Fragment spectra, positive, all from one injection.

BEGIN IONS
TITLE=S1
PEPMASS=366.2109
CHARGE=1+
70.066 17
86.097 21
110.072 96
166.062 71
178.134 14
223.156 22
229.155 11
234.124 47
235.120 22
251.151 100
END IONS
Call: Small ions: 110.072 C5H8N3+, 86.097 C5H12N+. tR 43 s.

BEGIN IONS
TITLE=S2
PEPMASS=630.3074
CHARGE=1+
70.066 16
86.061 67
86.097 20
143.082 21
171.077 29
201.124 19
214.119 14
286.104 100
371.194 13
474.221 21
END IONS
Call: Small ions: 171.077 C7H11N2O3+, 143.082 C6H11N2O2+, 86.097 C5H12N+, 86.061 C4H8NO+. tR 148 s.

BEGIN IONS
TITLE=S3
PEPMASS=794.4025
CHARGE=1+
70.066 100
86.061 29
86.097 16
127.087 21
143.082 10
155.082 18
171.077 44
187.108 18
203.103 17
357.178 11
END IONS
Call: Small ions: 171.077 C7H11N2O3+, 155.082 C7H11N2O2+, 143.082 C6H11N2O2+, 127.087 C6H11N2O+, 86.097 C5H12N+, 86.061 C4H8NO+. tR 225 s.

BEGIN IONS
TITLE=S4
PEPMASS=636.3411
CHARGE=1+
70.066 100 C4H8N+
71.069 20
116.071 19 C5H10NO2+
120.081 21 C8H10N+
136.076 14 C8H10NO+
233.129 51 C13H17N2O2+
234.133 47
235.135 17
261.124 27 C14H17N2O3+
262.128 28
END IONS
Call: Ion C34H46N5O7+, likely [M+H]+ of C34H45N5O7; structure open. This scan alone may not settle the call. tR 324 s.

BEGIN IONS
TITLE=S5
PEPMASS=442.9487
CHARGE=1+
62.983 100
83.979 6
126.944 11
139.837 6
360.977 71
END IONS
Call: Likely inorganic or metal-containing ion. tR 545 s.

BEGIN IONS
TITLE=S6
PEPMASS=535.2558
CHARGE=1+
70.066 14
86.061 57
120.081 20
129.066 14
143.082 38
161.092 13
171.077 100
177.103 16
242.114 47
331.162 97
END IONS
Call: Small ions: 171.077 C7H11N2O3+, 161.092 C6H13N2O3+, 143.082 C6H11N2O2+, 129.066 C5H9N2O2+, 120.081 C8H10N+, 86.061 C4H8NO+. tR 124 s.

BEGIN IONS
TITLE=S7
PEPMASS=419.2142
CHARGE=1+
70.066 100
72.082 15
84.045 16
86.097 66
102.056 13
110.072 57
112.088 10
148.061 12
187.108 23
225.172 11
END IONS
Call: Small ions: 148.061 C5H10NO4+, 112.088 C5H10N3+, 110.072 C5H8N3+, 102.056 C4H8NO2+, 86.097 C5H12N+, 84.045 C4H6NO+. tR 61 s.

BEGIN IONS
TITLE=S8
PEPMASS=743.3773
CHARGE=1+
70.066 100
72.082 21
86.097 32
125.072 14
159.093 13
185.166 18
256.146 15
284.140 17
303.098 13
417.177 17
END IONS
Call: Small ions: 159.093 C10H11N2+, 125.072 C6H9N2O+, 86.097 C5H12N+. tR 312 s.

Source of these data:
Organism: Akkermansia muciniphila
Mass spectrometer: Q Exactive
Time: 18 h
Method: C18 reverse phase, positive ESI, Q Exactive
Treatment: chemical mixture added
Extract: methanol-water 4:1
Strain: ATCC BAA-835
Title: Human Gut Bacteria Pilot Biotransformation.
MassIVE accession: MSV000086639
